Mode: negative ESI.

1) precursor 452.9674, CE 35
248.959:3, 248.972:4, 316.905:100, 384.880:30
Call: Likely inorganic or metal-containing ion.

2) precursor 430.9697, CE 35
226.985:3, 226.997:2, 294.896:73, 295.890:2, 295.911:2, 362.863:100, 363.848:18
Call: Likely inorganic or metal-containing ion.

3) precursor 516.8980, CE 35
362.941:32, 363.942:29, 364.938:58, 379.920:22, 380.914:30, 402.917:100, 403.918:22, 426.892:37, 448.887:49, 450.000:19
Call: Likely inorganic or metal-containing ion.

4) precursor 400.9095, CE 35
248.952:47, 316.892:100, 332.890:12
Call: Likely inorganic or metal-containing ion.

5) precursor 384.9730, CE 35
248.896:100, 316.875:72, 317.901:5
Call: Likely inorganic or metal-containing ion.

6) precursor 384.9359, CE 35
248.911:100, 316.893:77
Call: Likely inorganic or metal-containing ion. This scan alone may not settle the call.

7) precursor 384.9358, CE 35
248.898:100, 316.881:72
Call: Likely inorganic or metal-containing ion.

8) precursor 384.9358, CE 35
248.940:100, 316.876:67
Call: Likely inorganic or metal-containing ion. This scan alone may not settle the call.

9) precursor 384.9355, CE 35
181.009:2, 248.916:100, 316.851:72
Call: Likely inorganic or metal-containing ion.

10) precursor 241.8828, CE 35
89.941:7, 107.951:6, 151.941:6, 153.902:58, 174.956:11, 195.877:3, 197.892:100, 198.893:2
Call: Likely inorganic or metal-containing ion.

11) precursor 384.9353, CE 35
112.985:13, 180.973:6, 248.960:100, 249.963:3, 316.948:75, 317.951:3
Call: Likely inorganic or metal-containing ion.

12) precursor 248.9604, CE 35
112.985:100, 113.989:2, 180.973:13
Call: Likely salt cluster ion: C4O4F6Na-.

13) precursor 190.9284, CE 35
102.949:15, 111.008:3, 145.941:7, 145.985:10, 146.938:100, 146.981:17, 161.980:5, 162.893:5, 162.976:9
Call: Likely inorganic or metal-containing ion.

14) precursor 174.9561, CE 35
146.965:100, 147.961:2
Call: Likely calcium adduct ion: CaC3H3O6-.

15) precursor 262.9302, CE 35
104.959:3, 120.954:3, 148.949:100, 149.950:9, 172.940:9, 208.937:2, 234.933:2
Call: Likely inorganic or metal-containing ion.

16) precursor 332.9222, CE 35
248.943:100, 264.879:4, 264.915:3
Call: Likely inorganic or metal-containing ion. This scan alone may not settle the call.

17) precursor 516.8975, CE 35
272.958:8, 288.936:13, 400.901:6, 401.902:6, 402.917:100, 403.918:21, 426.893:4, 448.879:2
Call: Likely inorganic or metal-containing ion.

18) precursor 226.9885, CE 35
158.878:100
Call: Likely inorganic or metal-containing ion.

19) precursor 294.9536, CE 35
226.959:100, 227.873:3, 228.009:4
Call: Likely inorganic or metal-containing ion.

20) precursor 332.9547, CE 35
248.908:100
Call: Likely inorganic or metal-containing ion.

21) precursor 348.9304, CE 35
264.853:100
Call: Likely inorganic or metal-containing ion.

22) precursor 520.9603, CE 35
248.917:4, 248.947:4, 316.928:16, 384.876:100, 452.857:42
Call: Likely inorganic or metal-containing ion.

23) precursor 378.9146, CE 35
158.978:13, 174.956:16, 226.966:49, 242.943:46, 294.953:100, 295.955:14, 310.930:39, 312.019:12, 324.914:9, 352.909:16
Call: Likely inorganic or metal-containing ion.

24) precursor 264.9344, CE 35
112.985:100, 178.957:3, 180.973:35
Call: Likely salt cluster ion: C4H4O8Na2K-.

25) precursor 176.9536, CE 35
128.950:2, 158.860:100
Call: Likely inorganic or metal-containing ion.

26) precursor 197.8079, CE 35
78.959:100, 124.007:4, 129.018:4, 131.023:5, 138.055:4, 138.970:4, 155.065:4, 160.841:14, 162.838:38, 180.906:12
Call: Likely inorganic or metal-containing ion.

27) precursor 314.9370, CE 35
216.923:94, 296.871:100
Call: Likely inorganic or metal-containing ion.

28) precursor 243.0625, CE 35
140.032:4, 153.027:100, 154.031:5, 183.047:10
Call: Tentatively Pseudouridine, O=c1[nH]cc(C2OC(CO)C(O)C2O)c(=O)[nH]1 or a related isomer (C9H12N2O6, [M-H]-).
Structure candidates for C9H12N2O6 [M-H]-, most likely first: Pseudouridine, O=c1[nH]cc(C2OC(CO)C(O)C2O)c(=O)[nH]1 32% | none of these 68%

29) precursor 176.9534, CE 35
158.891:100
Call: Likely inorganic or metal-containing ion.

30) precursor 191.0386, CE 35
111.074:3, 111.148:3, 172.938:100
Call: Likely inorganic or metal-containing ion.
